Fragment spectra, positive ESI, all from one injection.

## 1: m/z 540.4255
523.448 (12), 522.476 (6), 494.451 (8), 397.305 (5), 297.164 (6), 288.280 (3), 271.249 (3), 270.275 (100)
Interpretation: Ion formula probably C31H58NO6+. This scan alone may not settle the call. Much of the strong signal is not assigned to this ion. It comes off at 1681 s.

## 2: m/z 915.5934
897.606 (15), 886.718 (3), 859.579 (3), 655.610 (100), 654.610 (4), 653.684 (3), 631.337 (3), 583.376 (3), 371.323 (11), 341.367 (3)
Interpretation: Ion formula probably C49H88O13P+. This scan alone may not settle the call. It comes off at 1686 s.

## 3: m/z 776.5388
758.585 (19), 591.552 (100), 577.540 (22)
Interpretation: Ion formula probably C41H79NO10P+. This scan alone may not settle the call. (p = 0.63). It comes off at 1677 s.

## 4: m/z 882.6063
865.579 (32, C45H86O13P+ (loss of NH3)), 864.565 (95), 847.620 (17), 846.515 (11), 795.570 (45), 627.590 (100, C39H79O5+), 623.631 (10, C41H83O3+), 622.554 (40), 544.457 (21, C31H62NO6+), 184.033 (15)
Interpretation: Ion formula probably C45H89NO13P+. Another ion of the same compound would help confirm this. (p = 0.81). It comes off at 1691 s.

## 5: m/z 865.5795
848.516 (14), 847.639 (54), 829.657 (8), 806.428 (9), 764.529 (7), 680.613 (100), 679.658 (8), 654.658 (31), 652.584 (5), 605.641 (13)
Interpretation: Ion formula probably C45H86O13P+. Another ion of the same compound would help confirm this. It comes off at 1693 s.

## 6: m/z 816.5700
798.578 (15), 780.526 (2), 632.237 (4), 631.599 (100, C42H79O3+), 630.609 (17), 629.602 (13), 184.017 (2)
Interpretation: A weak lead: PS 38:2, C44H82NO10P, [M+H]+. This scan alone may not settle the call. (p = 0.69). It comes off at 1689 s.

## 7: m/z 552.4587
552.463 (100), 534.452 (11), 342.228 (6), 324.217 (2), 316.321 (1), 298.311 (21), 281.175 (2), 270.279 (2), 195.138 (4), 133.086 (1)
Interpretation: Small ions: 133.086 C6H13O3+. Formula candidates: C33H62NO5+ (score 0.50, explains 100%). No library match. It comes off at 1678 s.

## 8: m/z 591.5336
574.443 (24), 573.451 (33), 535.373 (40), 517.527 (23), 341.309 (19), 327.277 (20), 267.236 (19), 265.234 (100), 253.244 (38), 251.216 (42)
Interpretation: Ion formula C38H71O4+; adduct and structure open. This scan alone may not settle the call. Much of the strong signal is not assigned to this ion. It comes off at 1688 s.

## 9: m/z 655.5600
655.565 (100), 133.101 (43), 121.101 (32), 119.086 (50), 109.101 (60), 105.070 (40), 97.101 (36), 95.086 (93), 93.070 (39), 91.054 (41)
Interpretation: Small ions: 133.101 C10H13+, 121.101 C9H13+, 119.086 C9H11+, 109.101 C8H13+, 105.070 C8H9+, 97.101 C7H13+, 95.086 C7H11+, 93.070 C7H9+, 91.054 C7H7+. Often a marker: 91.054 (benzyl or tropylium); isomers are possible. Formula candidates: C38H75N2O6+ (score 0.47, explains 100%). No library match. It comes off at 1677 s.

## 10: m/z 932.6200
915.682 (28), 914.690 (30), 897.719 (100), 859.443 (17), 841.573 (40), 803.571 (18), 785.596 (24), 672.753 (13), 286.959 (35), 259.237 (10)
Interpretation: Ion formula probably C49H91NO13P+. Much of the strong signal is not assigned to this ion. It comes off at 1670 s.

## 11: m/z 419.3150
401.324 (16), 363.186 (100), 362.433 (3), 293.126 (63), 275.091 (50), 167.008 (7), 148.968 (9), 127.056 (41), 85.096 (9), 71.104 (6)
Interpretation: Ion formula C26H43O4+; adduct and structure open. This scan alone may not settle the call. Much of the strong signal is not assigned to this ion. It comes off at 1683 s.

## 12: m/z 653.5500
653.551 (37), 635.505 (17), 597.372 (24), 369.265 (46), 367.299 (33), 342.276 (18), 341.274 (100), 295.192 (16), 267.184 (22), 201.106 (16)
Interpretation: Ion formula C43H73O4+; adduct and structure open. This scan alone may not settle the call. Much of the strong signal is not assigned to this ion. It comes off at 1681 s.

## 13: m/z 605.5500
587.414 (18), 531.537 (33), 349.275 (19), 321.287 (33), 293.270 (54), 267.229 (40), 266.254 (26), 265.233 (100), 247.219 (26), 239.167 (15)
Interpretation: Ion formula C39H73O4+; adduct and structure open. This scan alone may not settle the call. Much of the strong signal is not assigned to this ion. It comes off at 1687 s.

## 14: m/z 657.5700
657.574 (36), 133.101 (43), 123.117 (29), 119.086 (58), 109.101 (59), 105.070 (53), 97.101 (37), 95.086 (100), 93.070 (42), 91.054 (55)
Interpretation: Small ions: 133.101 C10H13+, 123.117 C9H15+, 119.086 C9H11+, 109.101 C8H13+, 105.070 C8H9+, 97.101 C7H13+, 95.086 C7H11+, 93.070 C7H9+, 91.054 C7H7+. Often a marker: 91.054 (benzyl or tropylium); isomers are possible. Formula candidates: C45H73N2O+ (score 0.09, explains 88%). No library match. It comes off at 1692 s.

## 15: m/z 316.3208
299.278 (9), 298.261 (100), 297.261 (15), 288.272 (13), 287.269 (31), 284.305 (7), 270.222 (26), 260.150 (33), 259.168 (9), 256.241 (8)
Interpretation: Ion formula probably C19H42NO2+. Much of the strong signal is not assigned to this ion. It comes off at 1684 s.

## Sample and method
Species: Homo sapiens
MS platform: LTQ Orbitrap Velos
Preparation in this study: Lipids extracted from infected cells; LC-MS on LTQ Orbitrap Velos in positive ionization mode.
Dose: MOI 5
Material: cells
Strain: 2B4
Method: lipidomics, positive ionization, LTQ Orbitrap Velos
Time: 48 h post-infection
Treatment: icSARS-CoV delta ORF6 mutant infection
Data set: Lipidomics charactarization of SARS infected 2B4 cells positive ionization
Keywords: proteomics
Accession: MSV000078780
